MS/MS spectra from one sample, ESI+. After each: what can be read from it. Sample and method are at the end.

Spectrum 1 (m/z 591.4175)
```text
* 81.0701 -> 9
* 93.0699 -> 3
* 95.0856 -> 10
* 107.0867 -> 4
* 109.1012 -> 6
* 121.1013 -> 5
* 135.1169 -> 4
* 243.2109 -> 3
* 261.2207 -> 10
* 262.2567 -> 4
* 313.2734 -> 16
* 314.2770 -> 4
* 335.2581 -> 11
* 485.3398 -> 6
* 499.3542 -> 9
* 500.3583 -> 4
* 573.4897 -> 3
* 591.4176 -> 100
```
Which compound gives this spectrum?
Likely formula C40H56O2 ([M+Na]+, ion C40H56NaO2+). Class: Prenol lipids. Another ion of the same compound would help confirm this. Estimated probability 0.87. Observed at 6.6 min.
Peak assignments: 81.0701 C6H9+ | 93.0699 C7H9+ | 95.0856 C7H11+ | 109.1012 C8H13+ | 135.1169 C10H15+ | 243.2109 C18H27+ | 261.2207 C18H29O+ | 499.3542 C33H48NaO2+ | 591.4176 precursor

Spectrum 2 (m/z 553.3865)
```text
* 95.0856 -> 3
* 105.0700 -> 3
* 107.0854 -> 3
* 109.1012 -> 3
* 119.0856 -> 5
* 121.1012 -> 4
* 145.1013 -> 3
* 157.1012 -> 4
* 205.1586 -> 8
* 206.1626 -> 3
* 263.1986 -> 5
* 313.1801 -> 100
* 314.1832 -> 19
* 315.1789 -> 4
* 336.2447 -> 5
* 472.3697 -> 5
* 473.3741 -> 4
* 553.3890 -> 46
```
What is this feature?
Ion formula probably C30H58NaO5S+. Estimated probability 0.71. Observed at 6.6 min.
Peak assignments: 119.0856 C9H11+ | 205.1586 C14H21O+ | 263.1986 C15H28NaO2+ | 313.1801 C15H30NaO3S+ | 553.3890 precursor
Structure candidates for C30H58O5S [M+Na]+, most likely first: Didodecyl 3,3'-sulphinylbispropionate, CCCCCCCCCCCCOC(=O)CC[S+]([O-])CCC(=O)OCCCCCCCCCCCC: 0.37 | not listed: 0.63

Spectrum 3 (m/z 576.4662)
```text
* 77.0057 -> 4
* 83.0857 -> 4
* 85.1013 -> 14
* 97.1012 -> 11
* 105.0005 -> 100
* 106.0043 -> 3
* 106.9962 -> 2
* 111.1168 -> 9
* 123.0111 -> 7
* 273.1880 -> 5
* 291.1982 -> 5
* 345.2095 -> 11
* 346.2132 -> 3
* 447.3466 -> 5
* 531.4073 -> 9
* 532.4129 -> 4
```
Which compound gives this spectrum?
Likely formula C32H62O5S ([M+NH4]+, ion C32H66NO5S+). Class: Carboxylic acids and derivatives. Estimated probability 0.81. Observed at 6.6 min.
Peak assignments: 85.1013 C6H13+ | 97.1012 C7H13+ | 105.0005 C3H5O2S+ | 111.1168 C8H15+ | 123.0111 C3H7O3S+ | 273.1880 C15H29O2S+ | 291.1982 C15H31O3S+ | 531.4073 C30H59O5S+
Structure candidates for C32H62O5S [M+NH4]+, most likely first: CCCCCCCCCCCCCCOC(=O)CCS(=O)CCC(=O)OCCCCCCCCCCCC (in silico): 0.19 | not listed: 0.81

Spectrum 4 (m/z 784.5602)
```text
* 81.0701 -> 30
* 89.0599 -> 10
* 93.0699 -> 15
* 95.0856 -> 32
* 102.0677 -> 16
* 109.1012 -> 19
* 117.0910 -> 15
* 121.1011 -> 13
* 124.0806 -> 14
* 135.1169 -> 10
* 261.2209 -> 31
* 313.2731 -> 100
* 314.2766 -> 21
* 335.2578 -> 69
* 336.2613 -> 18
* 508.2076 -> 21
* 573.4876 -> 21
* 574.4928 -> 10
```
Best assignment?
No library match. Formula: undetermined. Small ions: 135.1169 C10H15+, 109.1012 C8H13+, 95.0856 C7H11+, 93.0699 C7H9+, 89.0599 C4H9O2+, 81.0701 C6H9+. Observed at 6.6 min.

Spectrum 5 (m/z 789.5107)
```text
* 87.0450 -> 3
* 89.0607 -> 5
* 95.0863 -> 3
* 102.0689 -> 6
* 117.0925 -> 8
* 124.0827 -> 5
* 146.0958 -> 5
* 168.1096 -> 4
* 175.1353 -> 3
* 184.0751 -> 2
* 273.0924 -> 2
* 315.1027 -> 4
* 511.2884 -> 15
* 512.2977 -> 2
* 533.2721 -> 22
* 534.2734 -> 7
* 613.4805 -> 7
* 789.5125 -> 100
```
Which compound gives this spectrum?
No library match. Formula: undetermined. Mass differences fit C6H8O6 to 613.4805. Small ions: 146.0958 C10H12N+, 95.0863 C7H11+. Observed at 6.6 min.

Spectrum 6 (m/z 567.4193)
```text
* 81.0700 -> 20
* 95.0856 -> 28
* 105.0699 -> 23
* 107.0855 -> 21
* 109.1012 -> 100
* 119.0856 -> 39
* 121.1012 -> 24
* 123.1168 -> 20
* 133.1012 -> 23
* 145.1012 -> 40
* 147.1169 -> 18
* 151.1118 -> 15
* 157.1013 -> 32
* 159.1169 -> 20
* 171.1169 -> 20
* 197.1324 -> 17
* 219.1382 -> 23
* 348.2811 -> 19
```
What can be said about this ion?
Likely formula C40H54O2 ([M+H]+, ion C40H55O2+). Class: Prenol lipids. Estimated probability 0.82. Observed at 6.6 min.
Peak assignments: 81.0700 C6H9+ | 95.0856 C7H11+ | 105.0699 C8H9+ | 107.0855 C8H11+ | 109.1012 C8H13+ | 119.0856 C9H11+ | 123.1168 C9H15+ | 133.1012 C10H13+ | 145.1012 C11H13+ | 147.1169 C11H15+ | 151.1118 C10H15O+ | 157.1013 C12H13+ | 159.1169 C12H15+ | 171.1169 C13H15+ | 197.1324 C15H17+ | 219.1382 C14H19O2+ | 348.2811 C26H36+•

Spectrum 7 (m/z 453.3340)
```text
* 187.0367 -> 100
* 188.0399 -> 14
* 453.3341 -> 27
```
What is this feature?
Likely formula C28H46O3 ([M+Na]+, ion C28H46NaO3+). Another ion of the same compound would help confirm this. Estimated probability 0.71. Observed at 6.6 min.
Peak assignments: 187.0367 C9H8NaO3+ | 453.3341 precursor

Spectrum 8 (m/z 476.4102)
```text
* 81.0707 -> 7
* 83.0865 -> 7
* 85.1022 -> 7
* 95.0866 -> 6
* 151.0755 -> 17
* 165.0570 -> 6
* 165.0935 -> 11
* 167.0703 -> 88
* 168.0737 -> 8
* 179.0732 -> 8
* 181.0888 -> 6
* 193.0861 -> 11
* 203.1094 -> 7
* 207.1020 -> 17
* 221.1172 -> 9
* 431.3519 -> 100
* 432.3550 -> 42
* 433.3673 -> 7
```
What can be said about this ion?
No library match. Formula: undetermined. Mass differences fit C2H7N to 431.3519. Small ions: 81.0707 C6H9+. Observed at 6.6 min.

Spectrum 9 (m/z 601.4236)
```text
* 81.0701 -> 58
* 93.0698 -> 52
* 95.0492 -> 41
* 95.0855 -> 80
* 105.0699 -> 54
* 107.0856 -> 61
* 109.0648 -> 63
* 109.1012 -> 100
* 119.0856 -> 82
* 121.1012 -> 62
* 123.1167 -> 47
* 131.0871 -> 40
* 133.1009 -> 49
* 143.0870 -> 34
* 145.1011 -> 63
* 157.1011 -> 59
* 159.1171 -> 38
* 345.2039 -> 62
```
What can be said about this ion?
Ion formula probably C40H57O4+. A better scan would help confirm this. Estimated probability 0.86. Observed at 6.7 min.
Peak assignments: 81.0701 C6H9+ | 93.0698 C7H9+ | 95.0492 C6H7O+ | 95.0855 C7H11+ | 105.0699 C8H9+ | 107.0856 C8H11+ | 109.0648 C7H9O+ | 109.1012 C8H13+ | 119.0856 C9H11+ | 123.1167 C9H15+ | 133.1009 C10H13+ | 145.1011 C11H13+ | 157.1011 C12H13+ | 159.1171 C12H15+

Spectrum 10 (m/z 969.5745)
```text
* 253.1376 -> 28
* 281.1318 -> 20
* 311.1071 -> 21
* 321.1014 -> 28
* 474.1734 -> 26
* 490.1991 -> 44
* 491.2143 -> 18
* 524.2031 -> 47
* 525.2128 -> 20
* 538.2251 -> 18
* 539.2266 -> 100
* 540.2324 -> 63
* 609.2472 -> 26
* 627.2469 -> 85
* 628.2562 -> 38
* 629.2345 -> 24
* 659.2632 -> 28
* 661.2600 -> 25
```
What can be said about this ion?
Ion formula probably C57H78N4NaO8+. Another ion of the same compound would help confirm this. Estimated probability 0.65. Observed at 6.7 min.
Peak assignments: 311.1071 C22H15O2+ | 538.2251 C33H32NO6+ | 629.2345 C35H34N4NaO6+

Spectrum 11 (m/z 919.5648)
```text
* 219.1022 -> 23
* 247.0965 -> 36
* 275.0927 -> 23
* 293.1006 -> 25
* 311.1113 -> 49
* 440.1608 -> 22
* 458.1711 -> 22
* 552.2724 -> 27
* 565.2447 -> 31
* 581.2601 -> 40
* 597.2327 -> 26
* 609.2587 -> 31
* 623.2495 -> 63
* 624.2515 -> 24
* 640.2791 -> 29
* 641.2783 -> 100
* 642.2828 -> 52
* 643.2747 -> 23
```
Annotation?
Ion formula probably C49H85NaO12P+. Another ion of the same compound would help confirm this. Observed at 6.7 min.

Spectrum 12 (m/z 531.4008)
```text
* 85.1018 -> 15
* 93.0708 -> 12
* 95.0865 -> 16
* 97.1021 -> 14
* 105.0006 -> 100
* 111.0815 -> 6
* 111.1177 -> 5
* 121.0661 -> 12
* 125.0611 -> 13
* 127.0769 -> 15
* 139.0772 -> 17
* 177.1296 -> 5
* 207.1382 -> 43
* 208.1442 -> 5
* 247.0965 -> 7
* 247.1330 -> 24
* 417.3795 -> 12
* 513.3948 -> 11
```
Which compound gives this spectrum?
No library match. Formula: undetermined. Small ions: 111.1177 C8H15+, 97.1021 C7H13+, 85.1018 C6H13+. Observed at 6.7 min.

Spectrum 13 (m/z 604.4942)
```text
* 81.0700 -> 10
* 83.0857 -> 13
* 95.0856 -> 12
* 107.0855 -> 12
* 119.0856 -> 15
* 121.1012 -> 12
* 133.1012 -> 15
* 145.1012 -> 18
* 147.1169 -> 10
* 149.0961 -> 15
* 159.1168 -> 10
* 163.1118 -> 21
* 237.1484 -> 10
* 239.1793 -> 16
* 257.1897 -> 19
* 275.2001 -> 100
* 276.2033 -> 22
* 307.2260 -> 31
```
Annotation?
Ion formula probably C37H66NO5+. A better scan would help confirm this. Estimated probability 0.73. Observed at 6.7 min.
Peak assignments: 81.0700 C6H9+ | 83.0857 C6H11+ | 95.0856 C7H11+ | 107.0855 C8H11+ | 119.0856 C9H11+ | 133.1012 C10H13+ | 145.1012 C11H13+ | 147.1169 C11H15+ | 149.0961 C10H13O+ | 159.1168 C12H15+ | 163.1118 C11H15O+ | 237.1484 C14H21O3+ | 239.1793 C18H23+ | 257.1897 C18H25O+ | 275.2001 C18H27O2+ | 307.2260 C19H31O3+

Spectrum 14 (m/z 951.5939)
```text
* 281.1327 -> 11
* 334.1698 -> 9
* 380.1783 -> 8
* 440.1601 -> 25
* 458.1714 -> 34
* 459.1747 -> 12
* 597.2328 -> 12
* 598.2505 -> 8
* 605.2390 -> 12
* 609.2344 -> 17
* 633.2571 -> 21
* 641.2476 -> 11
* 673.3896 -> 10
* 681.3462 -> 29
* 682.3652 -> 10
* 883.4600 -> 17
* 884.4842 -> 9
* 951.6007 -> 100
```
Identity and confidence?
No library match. Formula: undetermined. Observed at 6.7 min.

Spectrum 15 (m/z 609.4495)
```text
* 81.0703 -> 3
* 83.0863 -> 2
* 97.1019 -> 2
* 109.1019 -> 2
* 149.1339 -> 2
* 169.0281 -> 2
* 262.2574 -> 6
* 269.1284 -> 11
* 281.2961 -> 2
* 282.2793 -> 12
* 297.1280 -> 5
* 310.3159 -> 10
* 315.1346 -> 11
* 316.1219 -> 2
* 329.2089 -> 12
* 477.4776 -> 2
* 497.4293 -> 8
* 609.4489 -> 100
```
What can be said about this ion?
Ion formula probably C37H62NaO5+. Another ion of the same compound would help confirm this. Observed at 6.7 min.

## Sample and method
Source: Zea mays
Mass spectrometer: Q-Exactive
Preparation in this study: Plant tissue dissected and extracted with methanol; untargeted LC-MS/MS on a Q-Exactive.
Sample: extract: methanol; material: corn plant tissue; treatment: untreated control
Data set: Corn-Bacillus Interaction V
